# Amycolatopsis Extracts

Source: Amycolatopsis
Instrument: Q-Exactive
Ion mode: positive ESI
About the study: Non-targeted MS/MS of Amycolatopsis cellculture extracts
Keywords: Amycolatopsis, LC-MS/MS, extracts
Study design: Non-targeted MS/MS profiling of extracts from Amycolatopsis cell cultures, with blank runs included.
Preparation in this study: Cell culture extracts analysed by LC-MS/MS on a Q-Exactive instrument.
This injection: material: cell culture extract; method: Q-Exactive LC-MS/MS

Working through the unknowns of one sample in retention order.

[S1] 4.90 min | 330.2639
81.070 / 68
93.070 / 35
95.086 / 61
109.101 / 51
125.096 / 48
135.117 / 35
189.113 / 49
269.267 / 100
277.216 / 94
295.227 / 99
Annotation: C18H36NO4+; most likely C18H32O4 as [M+NH4]+. No structure assigned. Confidence 0.94.
Annotated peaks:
- 81.070 C6H9+
- 93.070 C7H9+
- 95.086 C7H11+
- 109.101 C8H13+
- 125.096 C8H13O+
- 135.117 C10H15+
- 189.113 C9H17O4+
- 277.216 C18H29O2+ loss of 2 H2O + NH3
- 295.227 C18H31O3+ loss of H2O + NH3

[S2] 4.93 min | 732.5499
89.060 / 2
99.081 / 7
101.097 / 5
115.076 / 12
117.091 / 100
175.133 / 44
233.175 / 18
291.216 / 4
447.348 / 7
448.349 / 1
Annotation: Likely PPG (12), CC(O)COC(C)COC(C)COC(C)COC(C)COC(C)COC(C)COC(C)COC(C)COC(C)COC(C)COC(C)CO (C36H74O13, [M+NH4]+). Confidence 0.89.
Ranked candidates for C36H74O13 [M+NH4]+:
- PPG (12), CC(O)COC(C)COC(C)COC(C)COC(C)COC(C)COC(C)COC(C)COC(C)COC(C)COC(C)COC(C)CO (89%)
- something else (11%)
Annotated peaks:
- 99.081 C6H11O+
- 101.097 C6H13O+
- 115.076 C6H11O2+
- 117.091 C6H13O2+
- 175.133 C9H19O3+
- 233.175 C12H25O4+
- 291.216 C15H31O5+

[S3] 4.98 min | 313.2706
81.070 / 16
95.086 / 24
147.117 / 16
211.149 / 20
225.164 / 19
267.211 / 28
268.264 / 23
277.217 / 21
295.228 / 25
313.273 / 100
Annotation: By mass alone: 95.086 C7H11+, 81.070 C6H9+. No confident formula. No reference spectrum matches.

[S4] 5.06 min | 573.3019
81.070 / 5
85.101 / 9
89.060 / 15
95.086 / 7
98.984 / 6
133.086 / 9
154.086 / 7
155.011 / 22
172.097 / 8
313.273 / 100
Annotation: By mass alone: 154.086 C8H12NO2+, 95.086 C7H11+, 89.060 C4H9O2+, 85.101 C6H13+. No confident formula. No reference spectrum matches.

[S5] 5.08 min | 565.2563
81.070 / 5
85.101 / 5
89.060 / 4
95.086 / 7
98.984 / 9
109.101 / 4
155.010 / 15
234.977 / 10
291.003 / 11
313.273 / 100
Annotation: By mass alone: 95.086 C7H11+, 85.101 C6H13+. No confident formula. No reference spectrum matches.

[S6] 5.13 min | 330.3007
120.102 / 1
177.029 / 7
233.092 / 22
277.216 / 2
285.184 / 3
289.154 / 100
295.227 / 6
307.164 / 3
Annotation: Tentative composition C19H40NO3+. Some main peaks are unassigned, so the spectrum may be mixed.

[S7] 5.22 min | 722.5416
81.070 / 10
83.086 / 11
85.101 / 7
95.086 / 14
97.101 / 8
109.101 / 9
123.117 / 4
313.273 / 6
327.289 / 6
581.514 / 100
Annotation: Tentative formulas, best first: C38H76NO11+ 0.63. Assuming C38H76NO11+: fragments: 581.514 C36H69O5+, 327.289 C20H39O3+, 313.273 C19H37O3+, 123.117 C9H15+, 109.101 C8H13+, 97.101 C7H13+, 95.086 C7H11+, 85.101 C6H13+, 83.086 C6H11+, 81.070 C6H9+. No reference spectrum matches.

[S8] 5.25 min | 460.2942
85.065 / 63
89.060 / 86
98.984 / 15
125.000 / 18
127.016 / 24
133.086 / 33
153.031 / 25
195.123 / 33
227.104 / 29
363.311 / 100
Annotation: Tentatively CCCCCCCCCCCCOCCOCCOCCOCCOS(=O)(=O)O or a related isomer (C20H42O8S, [M+NH4]+). A better scan would help confirm this. Confidence 0.69.
Ranked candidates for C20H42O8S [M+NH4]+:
- CCCCCCCCCCCCOCCOCCOCCOCCOS(=O)(=O)O (69%)
- something else (31%)
Annotated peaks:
- 85.065 C5H9O+
- 89.060 C4H9O2+
- 133.086 C6H13O3+
- 195.123 C8H19O5+
- 363.311 C20H43O5+ loss of H3NO3S
